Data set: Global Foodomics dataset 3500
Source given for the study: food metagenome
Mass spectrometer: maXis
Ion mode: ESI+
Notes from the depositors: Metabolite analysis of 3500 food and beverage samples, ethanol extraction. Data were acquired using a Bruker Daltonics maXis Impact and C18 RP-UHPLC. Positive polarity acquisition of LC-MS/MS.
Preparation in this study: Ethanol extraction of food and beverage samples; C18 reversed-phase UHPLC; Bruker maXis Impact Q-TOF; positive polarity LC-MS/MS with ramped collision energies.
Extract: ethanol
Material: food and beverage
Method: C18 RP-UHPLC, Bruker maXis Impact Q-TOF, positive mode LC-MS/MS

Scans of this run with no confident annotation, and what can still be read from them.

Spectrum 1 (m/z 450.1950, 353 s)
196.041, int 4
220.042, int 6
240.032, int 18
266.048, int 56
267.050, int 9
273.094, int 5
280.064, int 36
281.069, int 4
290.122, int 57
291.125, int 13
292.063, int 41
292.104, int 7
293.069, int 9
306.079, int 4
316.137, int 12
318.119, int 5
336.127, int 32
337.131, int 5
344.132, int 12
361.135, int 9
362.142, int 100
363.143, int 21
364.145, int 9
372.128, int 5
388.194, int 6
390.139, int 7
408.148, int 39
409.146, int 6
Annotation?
Tentative composition C23H32NO6S+.
Assigned peaks: 220.042 = C11H10NO2S+ | 240.032 = C10H10NO4S+ | 266.048 = C12H12NO4S+ | 273.094 = C16H17O2S+ | 280.064 = C13H14NO4S+ | 290.122 = C16H20NO2S+ | 292.063 = C14H14NO4S+ | 306.079 = C15H16NO4S+ | 316.137 = C18H22NO2S+ | 336.127 = C17H22NO4S+ | 344.132 = C19H22NO3S+ | 362.142 = C19H24NO4S+ loss of C4H8O2 | 372.128 = C20H22NO4S+ loss of C3H10O2 | 388.194 = C22H30NO3S+ loss of CH2O3 | 390.139 = C20H24NO5S+ loss of C3H8O | 408.148 = C20H26NO6S+ loss of C3H6

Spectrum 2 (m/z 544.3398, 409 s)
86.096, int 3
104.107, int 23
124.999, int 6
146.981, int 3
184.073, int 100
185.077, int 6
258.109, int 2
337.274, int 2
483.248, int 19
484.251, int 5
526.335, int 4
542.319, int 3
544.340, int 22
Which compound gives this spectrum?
Probably LPC 20:4, C28H50NO7P, as [M+H]+.
Assigned peaks: 104.107 = C5H14NO+ | 124.999 = C2H6O4P+ | 184.073 = C5H15NO4P+ | 544.340 = precursor

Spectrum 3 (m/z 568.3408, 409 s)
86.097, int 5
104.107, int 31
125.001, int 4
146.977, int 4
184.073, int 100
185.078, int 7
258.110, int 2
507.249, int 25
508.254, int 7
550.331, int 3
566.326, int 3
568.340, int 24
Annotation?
Probably LPC 22:6, C30H50NO7P, as [M+H]+.
Assigned peaks: 86.097 = C5H12N+ | 104.107 = C5H14NO+ | 184.073 = C5H15NO4P+ | 568.340 = precursor

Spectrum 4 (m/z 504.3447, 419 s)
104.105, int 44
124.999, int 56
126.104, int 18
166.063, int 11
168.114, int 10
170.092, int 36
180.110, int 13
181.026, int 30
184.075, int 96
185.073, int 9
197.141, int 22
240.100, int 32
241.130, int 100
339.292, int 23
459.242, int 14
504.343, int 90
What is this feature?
Tentative composition C26H51NO6P+.

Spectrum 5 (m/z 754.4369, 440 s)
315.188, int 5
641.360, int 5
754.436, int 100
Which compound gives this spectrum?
Tentative composition C38H61N5NaO9+. A better scan would help confirm this.

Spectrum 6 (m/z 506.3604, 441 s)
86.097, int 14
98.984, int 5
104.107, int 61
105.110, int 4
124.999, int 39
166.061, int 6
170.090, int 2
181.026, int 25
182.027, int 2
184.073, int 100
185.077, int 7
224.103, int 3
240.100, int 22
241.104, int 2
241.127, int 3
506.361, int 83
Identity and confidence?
A weak lead: LPC O-18:2, C26H52NO6P, [M+H]+.
Assigned peaks: 86.097 = C5H12N+ | 98.984 = H4O4P+ | 104.107 = C5H14NO+ | 124.999 = C2H6O4P+ | 181.026 = C5H10O5P+ | 184.073 = C5H15NO4P+ | 240.100 = C8H19NO5P+ | 506.361 = precursor

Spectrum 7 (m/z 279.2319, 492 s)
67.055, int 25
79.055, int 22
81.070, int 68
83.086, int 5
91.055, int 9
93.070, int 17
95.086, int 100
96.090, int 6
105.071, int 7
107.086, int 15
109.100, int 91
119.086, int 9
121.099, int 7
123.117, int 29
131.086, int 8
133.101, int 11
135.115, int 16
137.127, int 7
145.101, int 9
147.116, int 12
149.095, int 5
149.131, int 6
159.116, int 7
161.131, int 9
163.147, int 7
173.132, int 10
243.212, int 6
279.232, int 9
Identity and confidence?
Probably FA 18:3, C18H30O2, as [M+H]+.
Assigned peaks: 81.070 = C6H9+ | 83.086 = C6H11+ | 93.070 = C7H9+ | 95.086 = C7H11+ | 107.086 = C8H11+ | 109.100 = C8H13+ | 119.086 = C9H11+ | 123.117 = C9H15+ | 131.086 = C10H11+ | 133.101 = C10H13+ | 145.101 = C11H13+ | 147.116 = C11H15+ | 149.095 = C10H13O+ | 149.131 = C11H17+ | 163.147 = C12H19+ | 279.232 = precursor

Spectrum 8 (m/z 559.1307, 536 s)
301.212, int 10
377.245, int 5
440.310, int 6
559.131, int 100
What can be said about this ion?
Likely siloxane background ion. A better scan would help confirm this.

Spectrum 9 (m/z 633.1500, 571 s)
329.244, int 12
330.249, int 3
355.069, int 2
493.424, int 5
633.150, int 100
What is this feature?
Likely siloxane background ion. A better scan would help confirm this.

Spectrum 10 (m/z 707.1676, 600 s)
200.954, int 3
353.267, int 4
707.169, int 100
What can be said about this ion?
Likely siloxane background ion. A better scan would help confirm this.

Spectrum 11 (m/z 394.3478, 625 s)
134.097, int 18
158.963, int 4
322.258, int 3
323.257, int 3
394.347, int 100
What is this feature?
Tentatively DODPA, CC(C)(C)CC(C)(C)c1ccc(Nc2ccc(C(C)(C)CC(C)(C)C)cc2)cc1 (C28H43N, [M+H]+). A better scan would help confirm this.
Assigned peaks: 134.097 = C9H12N+ | 394.347 = precursor
Candidates for C28H43N [M+H]+, with the chance of each: DODPA, CC(C)(C)CC(C)(C)c1ccc(Nc2ccc(C(C)(C)CC(C)(C)C)cc2)cc1, p=53% | CCC(C)(C)C(C)(C)c1ccc(Nc2ccc(C(C)(C)C(C)(C)CC)cc2)cc1, p=4% | CCCCCC(C)(C)c1ccc(Nc2ccc(C(C)(C)CCCCC)cc2)cc1, p=3% | something else, p=40%

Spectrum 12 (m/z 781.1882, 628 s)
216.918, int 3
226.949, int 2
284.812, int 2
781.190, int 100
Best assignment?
Likely siloxane background ion. A better scan would help confirm this.

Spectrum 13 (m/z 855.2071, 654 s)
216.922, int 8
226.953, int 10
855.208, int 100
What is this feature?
Likely siloxane background ion. A better scan would help confirm this.

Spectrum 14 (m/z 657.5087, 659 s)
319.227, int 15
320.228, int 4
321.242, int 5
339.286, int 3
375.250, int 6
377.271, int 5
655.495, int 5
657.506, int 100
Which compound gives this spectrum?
Tentative composition C39H70NaO6+.
Assigned peaks: 319.227 = C20H31O3+ | 321.242 = C20H33O3+ | 339.286 = C19H40NaO3+ | 375.250 = C21H36NaO4+ | 657.506 = precursor

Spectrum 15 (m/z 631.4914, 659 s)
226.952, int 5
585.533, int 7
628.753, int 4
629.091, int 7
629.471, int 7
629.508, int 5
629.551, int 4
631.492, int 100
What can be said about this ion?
Composition C37H68NaO6+; not identified further. A better scan would help confirm this.
